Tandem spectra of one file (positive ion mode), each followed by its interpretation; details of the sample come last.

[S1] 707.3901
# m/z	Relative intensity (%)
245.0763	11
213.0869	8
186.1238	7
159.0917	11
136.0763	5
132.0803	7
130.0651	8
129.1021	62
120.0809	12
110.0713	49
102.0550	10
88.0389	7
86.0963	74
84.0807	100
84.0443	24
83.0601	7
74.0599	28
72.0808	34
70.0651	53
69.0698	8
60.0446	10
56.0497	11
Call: Best ion formula, uncertain: C32H56N6NaO10+. This ion alone may not settle the call. It comes off at 4.4 min.
Peak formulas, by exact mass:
  m/z 56.0497 C3H6N+
  m/z 60.0446 C2H6NO+
  m/z 69.0698 C5H9+
  m/z 70.0651 C4H8N+
  m/z 72.0808 C4H10N+
  m/z 74.0599 C3H8NO+
  m/z 83.0601 C4H7N2+
  m/z 84.0443 C4H6NO+
  m/z 84.0807 C5H10N+
  m/z 86.0963 C5H12N+
  m/z 88.0389 C3H6NO2+
  m/z 102.0550 C4H8NO2+
  m/z 110.0713 C5H8N3+
  m/z 120.0809 C8H10N+
  m/z 129.1021 C6H13N2O+
  m/z 130.0651 C9H8N+
  m/z 132.0803 C9H10N+
  m/z 136.0763 C8H10NO+
  m/z 159.0917 C10H11N2+
  m/z 186.1238 C8H16N3O2+
  m/z 213.0869 C9H13N2O4+

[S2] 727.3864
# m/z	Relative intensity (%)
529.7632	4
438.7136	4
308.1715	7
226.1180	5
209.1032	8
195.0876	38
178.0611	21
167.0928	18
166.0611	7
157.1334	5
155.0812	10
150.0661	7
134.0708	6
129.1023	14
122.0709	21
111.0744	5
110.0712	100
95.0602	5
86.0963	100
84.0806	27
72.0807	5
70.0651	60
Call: Fragments with one fitting formula: 157.1334 C8H17N2O+, 155.0812 C7H11N2O2+, 134.0708 C7H8N3+, 129.1023 C6H13N2O+, 122.0709 C6H8N3+, 110.0712 C5H8N3+, 86.0963 C5H12N+, 84.0806 C5H10N+, 70.0651 C4H8N+. Tentative formulas, best first: C33H55N6O12+ (97% of fragment height). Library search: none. It comes off at 4.4 min.

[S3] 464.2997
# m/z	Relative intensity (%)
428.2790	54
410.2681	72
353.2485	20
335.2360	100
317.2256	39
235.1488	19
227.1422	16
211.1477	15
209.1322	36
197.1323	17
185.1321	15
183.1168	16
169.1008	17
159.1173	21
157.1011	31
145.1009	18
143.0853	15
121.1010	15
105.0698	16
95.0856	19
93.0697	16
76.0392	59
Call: Tentatively 7-oxo-glycodeoxycholate, CC(CCC(=O)NCC(=O)O)C1CCC2C3C(=O)CC4CC(O)CCC4(C)C3CC(O)C12C or a related isomer (C26H41NO6, [M+H]+). It comes off at 4.7 min.
Peak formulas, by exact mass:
  m/z 76.0392 C2H6NO2+
  m/z 93.0697 C7H9+
  m/z 95.0856 C7H11+
  m/z 105.0698 C8H9+
  m/z 121.1010 C9H13+
  m/z 143.0853 C11H11+
  m/z 145.1009 C11H13+
  m/z 157.1011 C12H13+
  m/z 159.1173 C12H15+
  m/z 169.1008 C13H13+
  m/z 183.1168 C14H15+
  m/z 185.1321 C14H17+
  m/z 197.1323 C15H17+
  m/z 209.1322 C16H17+
  m/z 211.1477 C16H19+
  m/z 227.1422 C16H19O+
  m/z 235.1488 C18H19+
  m/z 317.2256 C24H29+
  m/z 335.2360 C24H31O+
  m/z 353.2485 C24H33O2+
  m/z 410.2681 C26H36NO3+ loss of 3 H2O
  m/z 428.2790 C26H38NO4+ loss of 2 H2O
Possible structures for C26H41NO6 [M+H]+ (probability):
  7-oxo-glycodeoxycholate, CC(CCC(=O)NCC(=O)O)C1CCC2C3C(=O)CC4CC(O)CCC4(C)C3CC(O)C12C, p=0.34
  other, p=0.66

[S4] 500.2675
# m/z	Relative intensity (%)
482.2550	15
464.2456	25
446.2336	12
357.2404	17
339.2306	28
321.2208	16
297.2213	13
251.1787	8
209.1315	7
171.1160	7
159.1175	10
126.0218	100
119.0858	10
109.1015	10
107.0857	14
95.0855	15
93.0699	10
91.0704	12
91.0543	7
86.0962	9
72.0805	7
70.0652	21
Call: C25H42NO7S+; most likely C25H41NO7S as [M+H]+. No structure assigned. It comes off at 4.5 min.
Peak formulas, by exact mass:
  m/z 70.0652 C4H8N+
  m/z 72.0805 C4H10N+
  m/z 86.0962 C5H12N+
  m/z 91.0543 C7H7+
  m/z 93.0699 C7H9+
  m/z 95.0855 C7H11+
  m/z 107.0857 C8H11+
  m/z 109.1015 C8H13+
  m/z 119.0858 C9H11+
  m/z 126.0218 C2H8NO3S+
  m/z 159.1175 C12H15+
  m/z 171.1160 C13H15+
  m/z 209.1315 C16H17+
  m/z 251.1787 C19H23+
  m/z 297.2213 C21H29O+
  m/z 321.2208 C23H29O+
  m/z 339.2306 C23H31O2+
  m/z 464.2456 C25H38NO5S+ loss of 2 H2O
  m/z 482.2550 C25H40NO6S+ loss of H2O
Possible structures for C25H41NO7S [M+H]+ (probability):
  CC(CC(=O)NCCS(=O)(=O)O)C1CCC2C3C(O)C(O)C4CC(=O)CCC4(C)C3CCC12C (in silico), p=0.13
  CC(CC(=O)NCCS(=O)(=O)O)C1CCC2C3CC(=O)C4(O)CC(O)CCC4(C)C3CCC12C (in silico), p=0.03
  other, p=0.84

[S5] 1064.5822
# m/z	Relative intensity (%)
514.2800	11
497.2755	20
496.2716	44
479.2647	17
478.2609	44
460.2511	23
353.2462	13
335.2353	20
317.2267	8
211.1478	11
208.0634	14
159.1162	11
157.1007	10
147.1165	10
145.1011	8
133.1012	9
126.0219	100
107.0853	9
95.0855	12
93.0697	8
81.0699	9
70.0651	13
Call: Best ion formula, uncertain: C52H91N2O16S2+. What was isolated is the M+1 isotope of that ion. It comes off at 4.8 min.

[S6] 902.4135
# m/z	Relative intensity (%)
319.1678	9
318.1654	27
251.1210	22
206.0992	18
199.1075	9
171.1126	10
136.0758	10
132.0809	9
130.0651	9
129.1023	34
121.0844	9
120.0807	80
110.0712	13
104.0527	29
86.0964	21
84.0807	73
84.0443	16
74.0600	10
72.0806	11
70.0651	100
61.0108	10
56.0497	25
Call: Fragments with one fitting formula: 171.1126 C8H15N2O2+, 136.0758 C8H10NO+, 132.0809 C9H10N+, 130.0651 C9H8N+, 129.1023 C6H13N2O+, 120.0807 C8H10N+, 110.0712 C5H8N3+, 86.0964 C5H12N+, 84.0807 C5H10N+, 84.0443 C4H6NO+, 74.0600 C3H8NO+, 72.0806 C4H10N+, 70.0651 C4H8N+, 56.0497 C3H6N+. No confident formula. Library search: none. It comes off at 4.4 min.

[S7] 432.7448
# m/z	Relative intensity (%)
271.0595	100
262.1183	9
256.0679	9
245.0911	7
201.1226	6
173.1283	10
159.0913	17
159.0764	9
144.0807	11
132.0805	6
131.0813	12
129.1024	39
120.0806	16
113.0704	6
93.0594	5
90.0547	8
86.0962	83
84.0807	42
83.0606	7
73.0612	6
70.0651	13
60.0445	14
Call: Fragments with one fitting formula: 173.1283 C8H17N2O2+, 159.0913 C10H11N2+, 159.0764 C6H11N2O3+, 144.0807 C10H10N+, 132.0805 C9H10N+, 131.0813 C5H11N2O2+, 129.1024 C6H13N2O+, 120.0806 C8H10N+, 113.0704 C5H9N2O+, 90.0547 C3H8NO2+, 86.0962 C5H12N+, 84.0807 C5H10N+, 83.0606 C4H7N2+, 70.0651 C4H8N+, 60.0445 C2H6NO+. No confident formula. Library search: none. It comes off at 4.2 min.

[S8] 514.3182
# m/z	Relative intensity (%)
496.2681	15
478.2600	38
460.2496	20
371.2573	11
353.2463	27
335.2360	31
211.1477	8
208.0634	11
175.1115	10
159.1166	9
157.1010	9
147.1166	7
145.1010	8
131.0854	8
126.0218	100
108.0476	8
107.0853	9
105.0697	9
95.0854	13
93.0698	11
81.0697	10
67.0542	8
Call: Best ion formula, uncertain: C27H48NO6S+. It comes off at 4.9 min.
Peak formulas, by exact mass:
  m/z 67.0542 C5H7+
  m/z 81.0697 C6H9+
  m/z 93.0698 C7H9+
  m/z 95.0854 C7H11+
  m/z 105.0697 C8H9+
  m/z 107.0853 C8H11+
  m/z 108.0476 C3H10NOS+
  m/z 126.0218 C2H8NO3S+
  m/z 131.0854 C10H11+
  m/z 145.1010 C11H13+
  m/z 147.1166 C11H15+
  m/z 157.1010 C12H13+
  m/z 159.1166 C12H15+
  m/z 175.1115 C12H15O+
  m/z 208.0634 C7H14NO4S+
  m/z 211.1477 C16H19+
  m/z 335.2360 C24H31O+
  m/z 353.2463 C24H33O2+
  m/z 371.2573 C24H35O3+
Possible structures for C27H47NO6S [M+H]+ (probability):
  CC(CCC(=O)NCCS(=O)(=O)O)C1CCC2C3C(CCC12C)C1(C)CCC(O)CC1CC3(C)O, p=0.25
  CC(CCC(=O)NCCS(=O)(=O)O)C1CCC2C3CCC4CC(O)CC(C)C4(C)C3CC(O)C12C, p=0.06
  CC(CCC(=O)NCCS(=O)(=O)O)C1CCC2C3C(O)C(C)C4CC(O)CCC4(C)C3CCC12C, p=0.06
  CC(CCC(=O)NCCS(=O)(=O)O)C1CCC2C3C(O)CC4(C)CC(O)CCC4(C)C3CCC12C, p=0.04
  other, p=0.59

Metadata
Species: Mus musculus
Mass spectrometer: Q Exactive
Preparation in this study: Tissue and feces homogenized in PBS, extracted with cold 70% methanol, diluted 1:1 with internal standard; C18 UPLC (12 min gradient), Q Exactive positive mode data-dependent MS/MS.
Material: gallbladder
Extract: 70% methanol
Title: BAAT knockout mouse metabolome
Tags: Mouse, bile acid, BAAT
